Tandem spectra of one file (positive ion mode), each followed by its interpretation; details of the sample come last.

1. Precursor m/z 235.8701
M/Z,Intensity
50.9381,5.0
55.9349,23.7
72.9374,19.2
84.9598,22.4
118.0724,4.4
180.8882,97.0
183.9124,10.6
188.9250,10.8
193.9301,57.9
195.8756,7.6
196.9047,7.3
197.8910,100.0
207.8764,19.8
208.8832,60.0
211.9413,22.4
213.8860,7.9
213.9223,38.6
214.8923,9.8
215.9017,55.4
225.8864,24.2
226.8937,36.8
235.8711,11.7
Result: Reads as inorganic or metal-containing ion. Estimated probability 0.80. It comes off at 12.1 min.

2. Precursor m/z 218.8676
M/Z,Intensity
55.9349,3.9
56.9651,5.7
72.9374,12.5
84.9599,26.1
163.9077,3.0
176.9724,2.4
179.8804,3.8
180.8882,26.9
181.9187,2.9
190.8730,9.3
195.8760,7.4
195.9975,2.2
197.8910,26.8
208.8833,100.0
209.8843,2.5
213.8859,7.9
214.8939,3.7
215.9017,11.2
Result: Reads as inorganic or metal-containing ion. Estimated probability 0.80. It comes off at 12.2 min.

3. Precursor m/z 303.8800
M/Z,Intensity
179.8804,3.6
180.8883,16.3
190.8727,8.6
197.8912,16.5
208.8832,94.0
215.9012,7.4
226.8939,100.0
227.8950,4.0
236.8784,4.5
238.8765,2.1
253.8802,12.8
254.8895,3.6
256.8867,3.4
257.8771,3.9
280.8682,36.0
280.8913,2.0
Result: Reads as inorganic or metal-containing ion. Estimated probability 0.80. It comes off at 12.1 min.

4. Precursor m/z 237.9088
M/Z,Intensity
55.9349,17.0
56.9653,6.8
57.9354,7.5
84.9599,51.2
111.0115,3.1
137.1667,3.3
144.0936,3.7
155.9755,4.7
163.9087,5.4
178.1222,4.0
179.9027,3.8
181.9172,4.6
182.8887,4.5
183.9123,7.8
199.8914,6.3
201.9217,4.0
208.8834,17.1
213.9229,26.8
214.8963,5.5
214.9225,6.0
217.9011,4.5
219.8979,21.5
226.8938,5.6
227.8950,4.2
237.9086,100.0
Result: Reads as inorganic or metal-containing ion. Estimated probability 0.80. It comes off at 12.1 min.

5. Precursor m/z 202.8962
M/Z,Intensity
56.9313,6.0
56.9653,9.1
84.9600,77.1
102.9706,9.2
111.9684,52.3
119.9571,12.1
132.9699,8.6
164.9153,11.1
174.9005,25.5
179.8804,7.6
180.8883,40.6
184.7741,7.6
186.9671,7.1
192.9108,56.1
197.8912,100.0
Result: Reads as inorganic or metal-containing ion. Estimated probability 0.80. It comes off at 12.1 min.

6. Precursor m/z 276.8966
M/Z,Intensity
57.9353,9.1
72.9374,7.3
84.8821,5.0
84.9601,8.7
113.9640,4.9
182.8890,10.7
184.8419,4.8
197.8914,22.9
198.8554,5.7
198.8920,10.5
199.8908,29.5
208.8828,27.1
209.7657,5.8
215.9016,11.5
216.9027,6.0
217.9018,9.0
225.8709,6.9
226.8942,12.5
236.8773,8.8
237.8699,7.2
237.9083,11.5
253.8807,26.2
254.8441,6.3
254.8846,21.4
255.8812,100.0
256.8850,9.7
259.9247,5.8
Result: Reads as inorganic or metal-containing ion. Estimated probability 0.80. It comes off at 12.1 min.

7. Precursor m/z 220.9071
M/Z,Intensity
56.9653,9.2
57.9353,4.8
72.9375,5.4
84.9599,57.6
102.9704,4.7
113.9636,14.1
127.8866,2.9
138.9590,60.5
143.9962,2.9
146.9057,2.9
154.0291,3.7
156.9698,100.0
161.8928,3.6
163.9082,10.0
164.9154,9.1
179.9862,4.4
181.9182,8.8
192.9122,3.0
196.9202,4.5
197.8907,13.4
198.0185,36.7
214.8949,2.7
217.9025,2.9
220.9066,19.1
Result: Reads as inorganic or metal-containing ion. Estimated probability 0.80. It comes off at 12.1 min.

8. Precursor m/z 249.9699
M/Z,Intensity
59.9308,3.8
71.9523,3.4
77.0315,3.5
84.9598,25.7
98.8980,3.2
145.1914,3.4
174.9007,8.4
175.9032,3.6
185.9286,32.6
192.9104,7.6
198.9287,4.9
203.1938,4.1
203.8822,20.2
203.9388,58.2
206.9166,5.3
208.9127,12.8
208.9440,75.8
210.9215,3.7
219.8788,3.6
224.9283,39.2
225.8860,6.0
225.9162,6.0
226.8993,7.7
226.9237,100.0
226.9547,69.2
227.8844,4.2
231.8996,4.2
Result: Reads as inorganic or metal-containing ion. Estimated probability 0.80. It comes off at 12.1 min.

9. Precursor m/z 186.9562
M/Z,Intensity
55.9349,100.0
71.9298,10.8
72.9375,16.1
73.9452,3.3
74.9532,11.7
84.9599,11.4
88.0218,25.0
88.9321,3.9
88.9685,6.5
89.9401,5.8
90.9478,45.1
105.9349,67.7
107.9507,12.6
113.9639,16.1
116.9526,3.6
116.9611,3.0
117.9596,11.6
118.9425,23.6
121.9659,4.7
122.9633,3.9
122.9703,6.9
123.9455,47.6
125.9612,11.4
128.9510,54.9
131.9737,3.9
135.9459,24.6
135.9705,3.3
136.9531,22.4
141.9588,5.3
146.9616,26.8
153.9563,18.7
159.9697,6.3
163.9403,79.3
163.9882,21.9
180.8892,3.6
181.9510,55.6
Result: Reads as inorganic or metal-containing ion. Estimated probability 0.80. It comes off at 12.1 min.

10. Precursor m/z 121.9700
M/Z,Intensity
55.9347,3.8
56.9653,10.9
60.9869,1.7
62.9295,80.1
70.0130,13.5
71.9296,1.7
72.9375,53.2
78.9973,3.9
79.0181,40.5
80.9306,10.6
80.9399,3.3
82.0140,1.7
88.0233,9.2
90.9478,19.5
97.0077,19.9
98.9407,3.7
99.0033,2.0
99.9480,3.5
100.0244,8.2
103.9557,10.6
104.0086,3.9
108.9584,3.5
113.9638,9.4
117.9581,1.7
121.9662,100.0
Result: Reads as inorganic or metal-containing ion. Estimated probability 0.80. It comes off at 12.1 min.

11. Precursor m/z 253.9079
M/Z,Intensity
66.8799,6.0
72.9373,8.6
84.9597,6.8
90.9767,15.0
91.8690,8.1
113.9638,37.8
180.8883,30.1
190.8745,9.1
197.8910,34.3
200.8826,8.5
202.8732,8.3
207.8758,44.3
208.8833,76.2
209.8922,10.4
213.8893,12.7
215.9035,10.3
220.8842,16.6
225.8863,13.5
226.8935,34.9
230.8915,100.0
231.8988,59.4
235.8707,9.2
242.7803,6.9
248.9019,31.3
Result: Reads as inorganic or metal-containing ion. Estimated probability 0.80. It comes off at 12.0 min.

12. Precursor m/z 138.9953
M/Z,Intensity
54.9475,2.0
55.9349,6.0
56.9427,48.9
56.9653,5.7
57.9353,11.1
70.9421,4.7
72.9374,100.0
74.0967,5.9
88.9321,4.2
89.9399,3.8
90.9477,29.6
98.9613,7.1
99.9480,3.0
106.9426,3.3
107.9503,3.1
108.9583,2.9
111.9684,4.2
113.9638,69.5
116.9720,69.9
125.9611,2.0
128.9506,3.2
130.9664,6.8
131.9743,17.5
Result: Reads as inorganic or metal-containing ion. Estimated probability 0.80. It comes off at 12.2 min.

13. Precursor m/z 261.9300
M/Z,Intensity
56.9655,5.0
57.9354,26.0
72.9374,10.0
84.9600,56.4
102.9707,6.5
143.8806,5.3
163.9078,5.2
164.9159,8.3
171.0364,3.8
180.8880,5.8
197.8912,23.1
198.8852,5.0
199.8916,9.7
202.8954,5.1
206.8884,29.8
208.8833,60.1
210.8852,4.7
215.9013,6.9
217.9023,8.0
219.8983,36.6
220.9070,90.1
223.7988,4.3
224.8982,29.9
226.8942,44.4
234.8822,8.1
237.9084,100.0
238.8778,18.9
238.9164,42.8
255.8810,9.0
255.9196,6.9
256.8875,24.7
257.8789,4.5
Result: Reads as inorganic or metal-containing ion. Estimated probability 0.80. It comes off at 12.1 min.

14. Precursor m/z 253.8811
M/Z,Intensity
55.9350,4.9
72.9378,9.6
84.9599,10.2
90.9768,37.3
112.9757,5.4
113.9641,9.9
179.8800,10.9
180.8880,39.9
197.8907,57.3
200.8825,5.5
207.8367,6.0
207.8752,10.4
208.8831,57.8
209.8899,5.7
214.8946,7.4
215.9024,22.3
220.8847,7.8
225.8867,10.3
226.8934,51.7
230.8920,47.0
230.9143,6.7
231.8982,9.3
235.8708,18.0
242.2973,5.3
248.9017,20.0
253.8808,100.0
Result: Reads as inorganic or metal-containing ion. Estimated probability 0.80. It comes off at 12.2 min.

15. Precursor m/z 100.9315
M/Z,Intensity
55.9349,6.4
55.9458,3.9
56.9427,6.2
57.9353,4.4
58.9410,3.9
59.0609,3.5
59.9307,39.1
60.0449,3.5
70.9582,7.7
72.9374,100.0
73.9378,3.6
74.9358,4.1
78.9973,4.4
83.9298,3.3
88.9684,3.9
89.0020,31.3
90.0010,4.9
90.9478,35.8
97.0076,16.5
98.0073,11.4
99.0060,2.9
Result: Reads as inorganic or metal-containing ion. Estimated probability 0.80. It comes off at 12.3 min.

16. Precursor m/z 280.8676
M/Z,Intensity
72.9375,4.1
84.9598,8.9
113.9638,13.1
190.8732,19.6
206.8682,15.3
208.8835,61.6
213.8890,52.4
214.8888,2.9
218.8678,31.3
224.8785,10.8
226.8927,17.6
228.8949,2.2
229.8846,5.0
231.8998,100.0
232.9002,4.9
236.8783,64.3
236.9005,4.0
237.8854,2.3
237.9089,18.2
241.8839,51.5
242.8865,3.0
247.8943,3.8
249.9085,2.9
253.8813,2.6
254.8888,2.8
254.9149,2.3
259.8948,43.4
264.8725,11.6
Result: Reads as inorganic or metal-containing ion. Estimated probability 0.80. It comes off at 12.0 min.

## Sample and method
Sample origin: Mus musculus
MS platform: Q Exactive
Preparation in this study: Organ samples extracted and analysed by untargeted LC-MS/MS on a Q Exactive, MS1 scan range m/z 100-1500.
Sex: female
Material: lung
Title: ABX 3D Mouse Plates 22-28
